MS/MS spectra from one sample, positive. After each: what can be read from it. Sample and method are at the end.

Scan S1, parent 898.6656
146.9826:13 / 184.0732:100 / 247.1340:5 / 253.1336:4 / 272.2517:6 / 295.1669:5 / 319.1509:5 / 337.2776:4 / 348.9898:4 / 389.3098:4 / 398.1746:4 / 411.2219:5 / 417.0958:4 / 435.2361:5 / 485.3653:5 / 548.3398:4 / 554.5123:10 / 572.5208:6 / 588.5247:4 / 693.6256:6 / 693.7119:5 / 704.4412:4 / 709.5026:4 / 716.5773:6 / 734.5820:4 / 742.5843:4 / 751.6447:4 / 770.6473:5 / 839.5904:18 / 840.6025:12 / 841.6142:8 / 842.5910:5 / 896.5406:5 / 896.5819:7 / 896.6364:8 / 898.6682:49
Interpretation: Mass differences fit C3H9N to 839.5904. Main product ions: 839.5904 C51H84O7P+, 554.5123 C34H68NO4+, 398.1746 C26H24NO3+, 295.1669 C13H28O5P+, 184.0732 C5H15NO4P+. Ion formula probably C54H93NO7P+. Confidence 0.64. Retention time: 10.1 min.

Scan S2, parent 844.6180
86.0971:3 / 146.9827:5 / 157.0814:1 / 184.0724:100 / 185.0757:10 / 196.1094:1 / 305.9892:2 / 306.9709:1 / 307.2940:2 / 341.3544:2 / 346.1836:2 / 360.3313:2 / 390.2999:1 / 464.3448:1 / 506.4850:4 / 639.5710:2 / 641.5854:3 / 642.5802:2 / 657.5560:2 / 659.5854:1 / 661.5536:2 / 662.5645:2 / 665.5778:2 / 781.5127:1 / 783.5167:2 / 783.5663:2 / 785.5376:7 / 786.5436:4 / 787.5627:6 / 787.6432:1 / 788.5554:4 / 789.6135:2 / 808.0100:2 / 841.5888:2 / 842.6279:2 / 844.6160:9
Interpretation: Ion formula probably C48H88NNaO7P+. Confidence 0.52. Retention time: 10.1 min.

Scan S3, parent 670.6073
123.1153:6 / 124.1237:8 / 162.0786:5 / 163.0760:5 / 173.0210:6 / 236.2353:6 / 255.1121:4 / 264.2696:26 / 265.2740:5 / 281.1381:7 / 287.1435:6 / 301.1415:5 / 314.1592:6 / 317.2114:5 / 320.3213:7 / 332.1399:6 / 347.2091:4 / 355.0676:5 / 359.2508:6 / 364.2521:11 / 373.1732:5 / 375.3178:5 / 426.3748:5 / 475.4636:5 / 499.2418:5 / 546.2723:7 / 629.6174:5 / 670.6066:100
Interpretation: Composition C42H81NNaO3+; not identified further. This ion alone may not settle the call. Retention time: 10.1 min.

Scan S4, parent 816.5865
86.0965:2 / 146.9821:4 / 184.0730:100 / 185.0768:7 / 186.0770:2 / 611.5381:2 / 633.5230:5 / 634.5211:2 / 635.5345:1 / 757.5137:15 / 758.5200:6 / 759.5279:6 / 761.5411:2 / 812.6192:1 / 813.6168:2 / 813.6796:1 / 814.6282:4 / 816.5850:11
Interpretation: Mass differences fit C3H9N to 757.5137. Assigned ions: 759.5279 C43H77NaO7P+, 757.5137 C43H75NaO7P+, 146.9821 C2H5NaO4P+. Ion formula probably C46H84NNaO7P+. Likely class: Glycerophospholipids. Confidence 0.85. Retention time: 10.2 min.

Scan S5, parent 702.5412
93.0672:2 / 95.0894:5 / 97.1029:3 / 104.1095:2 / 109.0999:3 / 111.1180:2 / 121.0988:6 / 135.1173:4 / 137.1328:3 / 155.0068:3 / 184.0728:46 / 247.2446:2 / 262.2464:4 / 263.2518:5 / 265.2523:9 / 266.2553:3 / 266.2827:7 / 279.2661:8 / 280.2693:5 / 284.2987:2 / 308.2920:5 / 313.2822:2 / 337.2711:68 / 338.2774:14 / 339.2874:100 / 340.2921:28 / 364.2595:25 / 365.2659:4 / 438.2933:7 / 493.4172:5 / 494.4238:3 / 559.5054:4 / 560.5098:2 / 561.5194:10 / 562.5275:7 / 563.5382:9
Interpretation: Composition C39H77NO7P+; not identified further. This scan alone may not settle the call. Confidence 0.94. Retention time: 10.3 min.

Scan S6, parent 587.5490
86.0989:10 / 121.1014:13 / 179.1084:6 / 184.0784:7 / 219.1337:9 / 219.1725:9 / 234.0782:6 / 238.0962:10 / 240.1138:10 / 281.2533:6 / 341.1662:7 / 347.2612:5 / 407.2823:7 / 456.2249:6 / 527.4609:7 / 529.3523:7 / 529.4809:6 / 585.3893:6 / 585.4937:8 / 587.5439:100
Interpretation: Ion formula probably C36H72N2NaO2+. This ion alone may not settle the call. Retention time: 10.3 min.

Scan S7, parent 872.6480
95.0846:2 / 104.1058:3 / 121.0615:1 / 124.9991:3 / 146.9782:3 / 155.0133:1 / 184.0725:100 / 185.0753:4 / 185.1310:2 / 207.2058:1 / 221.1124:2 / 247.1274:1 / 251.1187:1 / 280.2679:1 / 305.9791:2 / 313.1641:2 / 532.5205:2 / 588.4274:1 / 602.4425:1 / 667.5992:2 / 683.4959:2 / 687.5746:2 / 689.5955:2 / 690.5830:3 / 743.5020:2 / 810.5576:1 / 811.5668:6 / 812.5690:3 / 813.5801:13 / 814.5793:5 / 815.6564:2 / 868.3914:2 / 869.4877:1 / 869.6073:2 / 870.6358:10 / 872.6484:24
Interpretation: Ion formula probably C52H91NO7P+. This scan alone may not settle the call. Confidence 0.72. Retention time: 10.3 min.

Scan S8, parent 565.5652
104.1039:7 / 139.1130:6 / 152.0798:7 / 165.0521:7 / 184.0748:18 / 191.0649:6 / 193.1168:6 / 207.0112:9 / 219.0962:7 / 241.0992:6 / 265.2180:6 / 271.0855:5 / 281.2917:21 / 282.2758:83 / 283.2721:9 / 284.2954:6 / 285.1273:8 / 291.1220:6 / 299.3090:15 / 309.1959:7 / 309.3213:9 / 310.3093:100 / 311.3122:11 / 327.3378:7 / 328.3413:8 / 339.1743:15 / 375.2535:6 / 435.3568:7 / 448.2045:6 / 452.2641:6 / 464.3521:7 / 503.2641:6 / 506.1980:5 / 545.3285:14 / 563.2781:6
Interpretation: Ion formula probably C36H73N2O2+. Much of the strong signal is not assigned to this ion. Retention time: 10.4 min.

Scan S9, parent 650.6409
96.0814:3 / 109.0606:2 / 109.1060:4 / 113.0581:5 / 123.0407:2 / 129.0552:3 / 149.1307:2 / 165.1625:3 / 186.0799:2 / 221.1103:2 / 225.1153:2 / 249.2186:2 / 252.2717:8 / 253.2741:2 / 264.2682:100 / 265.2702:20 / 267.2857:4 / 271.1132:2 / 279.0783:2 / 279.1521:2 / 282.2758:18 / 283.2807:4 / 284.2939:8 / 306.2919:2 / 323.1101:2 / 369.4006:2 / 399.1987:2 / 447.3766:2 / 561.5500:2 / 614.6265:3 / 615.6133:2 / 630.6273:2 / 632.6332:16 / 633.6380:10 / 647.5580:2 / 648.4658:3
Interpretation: Ion C42H84NO3+, likely [M+H]+ of C42H83NO3; structure open. This scan alone may not settle the call. Confidence 0.82. Retention time: 10.5 min.

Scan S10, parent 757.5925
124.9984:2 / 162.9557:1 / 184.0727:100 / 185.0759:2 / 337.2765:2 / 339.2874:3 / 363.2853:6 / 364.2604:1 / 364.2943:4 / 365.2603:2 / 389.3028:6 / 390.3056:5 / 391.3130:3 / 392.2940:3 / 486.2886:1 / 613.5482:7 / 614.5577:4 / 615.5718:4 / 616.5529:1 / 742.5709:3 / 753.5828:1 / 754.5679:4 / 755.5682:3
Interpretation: Ion formula probably C43H83NO7P+. Retention time: 10.5 min.

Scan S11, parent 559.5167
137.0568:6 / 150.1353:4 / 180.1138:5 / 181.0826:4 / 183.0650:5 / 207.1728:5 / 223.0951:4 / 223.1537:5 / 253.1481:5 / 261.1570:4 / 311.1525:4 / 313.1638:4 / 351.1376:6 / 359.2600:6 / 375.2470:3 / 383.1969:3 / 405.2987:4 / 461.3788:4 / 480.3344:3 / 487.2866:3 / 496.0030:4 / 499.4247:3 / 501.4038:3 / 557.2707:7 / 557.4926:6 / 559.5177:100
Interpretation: Ion formula probably C34H68N2NaO2+. This ion alone may not settle the call. Retention time: 10.5 min.

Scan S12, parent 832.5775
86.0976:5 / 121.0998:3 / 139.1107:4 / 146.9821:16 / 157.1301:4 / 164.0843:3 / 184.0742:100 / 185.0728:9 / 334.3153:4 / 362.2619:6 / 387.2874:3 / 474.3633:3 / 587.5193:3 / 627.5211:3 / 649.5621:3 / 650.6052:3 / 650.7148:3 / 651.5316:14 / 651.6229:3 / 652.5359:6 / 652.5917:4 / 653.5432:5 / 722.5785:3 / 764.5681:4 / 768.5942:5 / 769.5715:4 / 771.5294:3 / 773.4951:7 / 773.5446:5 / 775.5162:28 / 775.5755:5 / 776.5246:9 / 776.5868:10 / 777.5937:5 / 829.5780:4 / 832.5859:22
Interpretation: Ion formula probably C46H84NNaO8P+. This scan alone may not settle the call. Retention time: 10.6 min.

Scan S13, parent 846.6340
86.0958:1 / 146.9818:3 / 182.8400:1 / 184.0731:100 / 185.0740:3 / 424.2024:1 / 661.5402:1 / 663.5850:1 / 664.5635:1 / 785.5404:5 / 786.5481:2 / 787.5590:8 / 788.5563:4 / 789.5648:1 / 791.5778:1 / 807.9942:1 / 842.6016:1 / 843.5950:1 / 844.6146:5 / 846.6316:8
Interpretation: Ion C50H89NO7P+, likely [M+H]+ of C50H88NO7P; structure open. This scan alone may not settle the call. Confidence 0.73. Retention time: 10.6 min.

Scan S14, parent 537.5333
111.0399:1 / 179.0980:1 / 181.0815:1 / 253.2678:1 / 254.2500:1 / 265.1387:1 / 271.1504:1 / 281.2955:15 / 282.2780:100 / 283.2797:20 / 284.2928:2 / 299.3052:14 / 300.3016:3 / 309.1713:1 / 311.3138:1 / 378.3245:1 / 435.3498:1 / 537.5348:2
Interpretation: [M+H]+ of C34H68N2O2; a weak lead is N-[2-(hexadecanoylamino)ethyl]hexadecanamide, CCCCCCCCCCCCCCCC(=O)NCCNC(=O)CCCCCCCCCCCCCCC or something close to it. Confidence 0.68. Retention time: 10.6 min.
Ranked candidates for C34H68N2O2 [M+H]+: N-[2-(hexadecanoylamino)ethyl]hexadecanamide, CCCCCCCCCCCCCCCC(=O)NCCNC(=O)CCCCCCCCCCCCCCC (0.68); something else (0.32)

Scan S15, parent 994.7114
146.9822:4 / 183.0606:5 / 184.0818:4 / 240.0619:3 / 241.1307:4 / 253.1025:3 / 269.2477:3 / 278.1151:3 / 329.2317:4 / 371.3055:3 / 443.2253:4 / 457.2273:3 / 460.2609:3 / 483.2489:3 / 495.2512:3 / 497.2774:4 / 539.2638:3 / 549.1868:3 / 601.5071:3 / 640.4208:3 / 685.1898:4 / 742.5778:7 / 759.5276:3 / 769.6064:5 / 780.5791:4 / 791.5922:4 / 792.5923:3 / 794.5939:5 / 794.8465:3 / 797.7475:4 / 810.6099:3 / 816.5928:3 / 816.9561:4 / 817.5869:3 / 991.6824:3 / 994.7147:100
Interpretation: Probably Hex2Cer 42:2;O2, C54H101NO13, as [M+Na]+. This ion alone may not settle the call. Confidence 0.82. Retention time: 10.7 min.

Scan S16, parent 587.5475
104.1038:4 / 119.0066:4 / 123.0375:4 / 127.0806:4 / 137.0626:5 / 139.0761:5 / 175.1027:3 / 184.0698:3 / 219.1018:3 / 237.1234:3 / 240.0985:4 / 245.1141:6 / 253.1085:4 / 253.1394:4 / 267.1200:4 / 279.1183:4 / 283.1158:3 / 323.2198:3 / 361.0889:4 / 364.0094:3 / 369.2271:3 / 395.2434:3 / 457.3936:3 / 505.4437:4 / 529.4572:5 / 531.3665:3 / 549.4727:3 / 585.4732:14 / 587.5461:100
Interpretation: Ion formula probably C36H72N2NaO2+. This ion alone may not settle the call. Retention time: 10.7 min.

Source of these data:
Organism or sample type: Homo sapiens
Instrument: maXis
Preparation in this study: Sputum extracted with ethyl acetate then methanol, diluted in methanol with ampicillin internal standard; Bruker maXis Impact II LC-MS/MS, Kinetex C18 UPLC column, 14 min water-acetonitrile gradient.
Sample: extract: ethyl acetate and methanol; method: Bruker maXis Impact II, C18 reversed-phase LC-MS/MS; clinical group: cystic fibrosis; material: sputum
Data set: Longitudinal CF Sputum Samples
Accession: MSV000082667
